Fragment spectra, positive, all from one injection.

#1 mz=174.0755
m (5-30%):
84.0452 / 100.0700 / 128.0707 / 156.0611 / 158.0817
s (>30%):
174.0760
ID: Likely formula C7H11NO4 ([M+H]+, ion C7H12NO4+). Class: Carboxylic acids and derivatives. Eluted at 172 s.
Peak formulas, by exact mass: 84.0452: C4H6NO+ loss of C3H6O3; 128.0707: C6H10NO2+ loss of CH2O2; 174.0760: C7H12NO4+ (precursor)
Possible structures for C7H11NO4 [M+H]+ (probability): 2-(ethylideneamino)pentanedioic acid, CC=NC(CCC(=O)O)C(=O)O: 0.24; ACPD, NC1(C(=O)O)CCC(C(=O)O)C1: 0.09; 2-amino-3-[(2S)-5-oxooxolan-2-yl]propanoic acid, NC(CC1CCC(=O)O1)C(=O)O: 0.07; something else: 0.60

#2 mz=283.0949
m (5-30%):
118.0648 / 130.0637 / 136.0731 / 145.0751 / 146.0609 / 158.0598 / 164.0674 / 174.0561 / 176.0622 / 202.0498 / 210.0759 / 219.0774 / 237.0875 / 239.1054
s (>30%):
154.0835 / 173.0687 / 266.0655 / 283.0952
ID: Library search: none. Formula candidates: C12H16ClN4O2+ (89% of fragment height). Precursor loses NH3 to 266.0655, CO2 to 239.1054, CH2O2 to 237.0875, CH2O2 + H2O to 219.0774. Fragments with one fitting formula: 118.0648 C8H8N+. Eluted at 226 s.

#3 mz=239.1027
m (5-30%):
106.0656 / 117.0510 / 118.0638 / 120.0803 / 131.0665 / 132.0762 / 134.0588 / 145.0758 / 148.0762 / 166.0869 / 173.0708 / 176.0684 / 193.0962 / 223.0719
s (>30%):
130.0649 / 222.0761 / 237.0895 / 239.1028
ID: Likely formula C11H14N2O4 ([M+H]+, ion C11H15N2O4+). Class: Carboxylic acids and derivatives. Eluted at 227 s.
Peak formulas, by exact mass: 106.0656: C7H8N+; 118.0638: C8H8N+; 120.0803: C8H10N+; 130.0649: C9H8N+; 134.0588: C8H8NO+; 145.0758: C9H9N2+ loss of C2H6O4; 148.0762: C9H10NO+ loss of C2H5NO3; 166.0869: C9H12NO2+ loss of C2H3NO2; 173.0708: C10H9N2O+ loss of CH6O3; 176.0684: C10H10NO2+ loss of CH5NO2; 193.0962: C10H13N2O2+ loss of CH2O2; 222.0761: C11H12NO4+ loss of NH3; 223.0719: C10H11N2O4+ loss of CH4; 239.1028: C11H15N2O4+ (precursor)
Possible structures for C11H14N2O4 [M+H]+ (probability): 2-amino-3-[2-(carboxymethylamino)phenyl]propanoic acid, NC(Cc1ccccc1NCC(=O)O)C(=O)O: 0.29; something else: 0.71

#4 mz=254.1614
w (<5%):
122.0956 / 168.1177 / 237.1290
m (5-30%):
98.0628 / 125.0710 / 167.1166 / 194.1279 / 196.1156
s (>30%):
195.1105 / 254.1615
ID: Tentatively Verpacamide A, NC(N)=NCCCC1NC(=O)C2CCCN2C1=O or a related isomer (C11H19N5O2, [M+H]+). Class: Carboxylic acids and derivatives. Eluted at 229 s.
Peak formulas, by exact mass: 122.0956: C8H12N+; 125.0710: C6H9N2O+; 167.1166: C9H15N2O+ loss of C2H5N3O; 194.1279: C10H16N3O+ loss of CH4N2O; 195.1105: C10H15N2O2+ loss of CH5N3; 254.1615: C11H20N5O2+ (precursor)
Possible structures for C11H19N5O2 [M+H]+ (probability): Verpacamide A, NC(N)=NCCCC1NC(=O)C2CCCN2C1=O: 0.68; something else: 0.32

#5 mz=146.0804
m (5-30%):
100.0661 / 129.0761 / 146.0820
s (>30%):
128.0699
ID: Likely formula C6H11NO3 ([M+H]+, ion C6H12NO3+). Eluted at 235 s.
Peak formulas, by exact mass: 128.0699: C6H10NO2+ loss of H2O; 146.0820: C6H12NO3+ (precursor)

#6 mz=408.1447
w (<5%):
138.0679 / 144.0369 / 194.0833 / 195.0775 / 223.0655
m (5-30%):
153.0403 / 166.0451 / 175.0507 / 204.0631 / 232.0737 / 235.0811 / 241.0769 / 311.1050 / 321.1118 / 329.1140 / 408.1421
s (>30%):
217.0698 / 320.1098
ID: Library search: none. Formula candidates: C18H27NNaO6S+ (100% of fragment height). Eluted at 355 s.

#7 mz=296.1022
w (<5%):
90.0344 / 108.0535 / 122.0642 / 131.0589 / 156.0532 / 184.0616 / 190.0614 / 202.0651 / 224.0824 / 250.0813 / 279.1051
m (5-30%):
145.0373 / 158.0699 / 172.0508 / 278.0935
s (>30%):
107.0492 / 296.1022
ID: [M+H]+ of C16H13N3O3, probably Penipanoid A, O=C(O)c1ccccc1-n1ncnc1Cc1ccc(O)cc1. Eluted at 793 s.
Peak formulas, by exact mass: 90.0344: C6H4N+; 107.0492: C7H7O+ hydroxybenzyl; 131.0589: C8H7N2+; 145.0373: C8H5N2O+; 156.0532: C9H6N3+; 158.0699: C9H8N3+; 202.0651: C15H8N+ loss of CH6N2O3; 278.0935: C16H12N3O2+ loss of H2O; 296.1022: C16H14N3O3+ (precursor)
Possible structures for C16H13N3O3 [M+H]+ (probability): Penipanoid A, O=C(O)c1ccccc1-n1ncnc1Cc1ccc(O)cc1: 0.72; something else: 0.28

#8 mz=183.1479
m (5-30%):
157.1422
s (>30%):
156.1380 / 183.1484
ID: Ion formula C10H19N2O+; adduct and structure open. Eluted at 893 s.
Peak formulas, by exact mass: 156.1380: C9H18NO+ loss of HCN; 183.1484: C10H19N2O+ (precursor)

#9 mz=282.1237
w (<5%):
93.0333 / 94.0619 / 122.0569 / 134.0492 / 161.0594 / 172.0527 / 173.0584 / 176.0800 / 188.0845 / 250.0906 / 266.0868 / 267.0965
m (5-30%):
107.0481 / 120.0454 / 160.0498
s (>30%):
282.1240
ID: Ion formula probably C16H16N3O2+. Eluted at 909 s.
Peak formulas, by exact mass: 93.0333: C6H5O+; 107.0481: C7H7O+; 160.0498: C8H6N3O+; 161.0594: C10H9O2+; 173.0584: C11H9O2+; 176.0800: C9H10N3O+; 282.1240: C16H16N3O2+ (precursor)

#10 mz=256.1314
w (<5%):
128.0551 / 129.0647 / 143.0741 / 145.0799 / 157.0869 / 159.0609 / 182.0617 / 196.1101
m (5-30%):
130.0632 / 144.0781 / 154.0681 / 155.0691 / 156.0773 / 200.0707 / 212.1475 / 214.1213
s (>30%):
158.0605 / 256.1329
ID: Ion formula probably C16H18NO2+. This ion alone may not settle the call. Eluted at 913 s.
Peak formulas, by exact mass: 130.0632: C9H8N+; 158.0605: C10H8NO+ loss of C6H10O; 196.1101: C14H14N+ loss of C2H4O2; 200.0707: C12H10NO2+ loss of C4H8; 214.1213: C14H16NO+ loss of C2H2O; 256.1329: C16H18NO2+ (precursor)

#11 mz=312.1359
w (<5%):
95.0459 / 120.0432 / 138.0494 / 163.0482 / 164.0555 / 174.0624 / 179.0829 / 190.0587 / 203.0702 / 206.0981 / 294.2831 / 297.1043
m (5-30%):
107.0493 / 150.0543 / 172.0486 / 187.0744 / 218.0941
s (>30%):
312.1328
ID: [M+H]+ of C17H17N3O3; best candidate, uncertain: Chrysotriazole A, COc1ccc(-n2ncnc2Cc2ccc(O)cc2)c(OC)c1. Eluted at 918 s.
Peak formulas, by exact mass: 107.0493: C7H7O+; 120.0432: C7H6NO+; 150.0543: C8H8NO2+; 163.0482: C8H7N2O2+; 172.0486: C9H6N3O+; 179.0829: C14H11+; 187.0744: C12H11O2+; 190.0587: C9H8N3O2+; 203.0702: C12H11O3+; 218.0941: C16H12N+ loss of CH6N2O3; 312.1328: C17H18N3O3+ (precursor)

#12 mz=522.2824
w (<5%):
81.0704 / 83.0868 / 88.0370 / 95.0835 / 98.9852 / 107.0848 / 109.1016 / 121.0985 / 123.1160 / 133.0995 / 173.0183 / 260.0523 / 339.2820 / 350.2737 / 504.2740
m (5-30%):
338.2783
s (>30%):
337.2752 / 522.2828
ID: Probably LPS 18:2, C24H44NO9P, as [M+H]+. Eluted at 1024 s.
Peak formulas, by exact mass: 95.0835: C7H11+; 522.2828: C24H45NO9P+ (precursor)

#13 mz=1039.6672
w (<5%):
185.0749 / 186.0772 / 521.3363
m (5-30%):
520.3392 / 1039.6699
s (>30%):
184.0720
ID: Ion formula probably C52H101N2O14P2+. A better scan would help confirm this. Eluted at 1041 s.
Peak formulas, by exact mass: 184.0720: C5H15NO4P+; 1039.6699: C52H101N2O14P2+ (precursor)

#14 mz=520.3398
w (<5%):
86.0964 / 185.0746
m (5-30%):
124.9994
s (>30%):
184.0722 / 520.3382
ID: Probably LPC 18:2, C26H50NO7P, as [M+H]+. Eluted at 1043 s.
Peak formulas, by exact mass: 124.9994: C2H6O4P+; 184.0722: C5H15NO4P+; 520.3382: C26H51NO7P+ (precursor)

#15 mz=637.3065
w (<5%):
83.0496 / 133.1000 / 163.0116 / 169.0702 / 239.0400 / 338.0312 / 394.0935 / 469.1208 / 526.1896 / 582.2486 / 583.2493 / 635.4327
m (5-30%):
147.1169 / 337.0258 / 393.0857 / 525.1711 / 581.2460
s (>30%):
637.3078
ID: Ion formula probably C33H51O8P2+. Eluted at 1095 s.

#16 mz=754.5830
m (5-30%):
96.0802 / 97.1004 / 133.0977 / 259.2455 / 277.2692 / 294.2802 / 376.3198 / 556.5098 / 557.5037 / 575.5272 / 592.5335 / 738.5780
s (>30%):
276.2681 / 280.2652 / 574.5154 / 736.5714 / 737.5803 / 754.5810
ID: Likely formula C43H79NO9 ([M+H]+, ion C43H80NO9+). Eluted at 1245 s.
Peak formulas, by exact mass: 96.0802: C6H10N+; 97.1004: C7H13+; 276.2681: C19H34N+; 294.2802: C19H36NO+; 376.3198: C24H42NO2+; 556.5098: C37H66NO2+; 557.5037: C41H65+; 574.5154: C37H68NO3+; 736.5714: C43H78NO8+ loss of H2O; 754.5810: C43H80NO9+ (precursor)

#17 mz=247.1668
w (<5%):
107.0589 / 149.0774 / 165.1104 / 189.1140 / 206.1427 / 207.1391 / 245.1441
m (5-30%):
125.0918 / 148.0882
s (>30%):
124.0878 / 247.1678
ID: Ion formula probably C12H19N6+. This spectrum alone may not be enough to confirm it. Eluted at 1317 s.
Peak formulas, by exact mass: 107.0589: C6H7N2+; 124.0878: C6H10N3+; 247.1678: C12H19N6+ (precursor)

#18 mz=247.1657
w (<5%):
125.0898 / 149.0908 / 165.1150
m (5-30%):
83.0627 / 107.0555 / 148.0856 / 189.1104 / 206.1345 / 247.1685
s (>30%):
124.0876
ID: Ion formula probably C12H19N6+. Eluted at 1404 s.
Peak formulas, by exact mass: 124.0876: C6H10N3+; 148.0856: C8H10N3+ loss of C4H9N3; 189.1104: C10H13N4+ loss of C2H6N2

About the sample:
Organisms in the study include: Eurotium cristatum, Cladosporium tenuissimum, Penicillium sp., Penicillium oxalicum
Run details: medium: tea-based medium; treatment: EGCG bioconversion by fungus
Data set: 15 fungal isolates bioconversion EGCG
Tags: flavan-3-ol B-ring fission analogues, Fuzhuan brick tea, dark teas, solid-state fermentation system, fungi, inclusion complexation
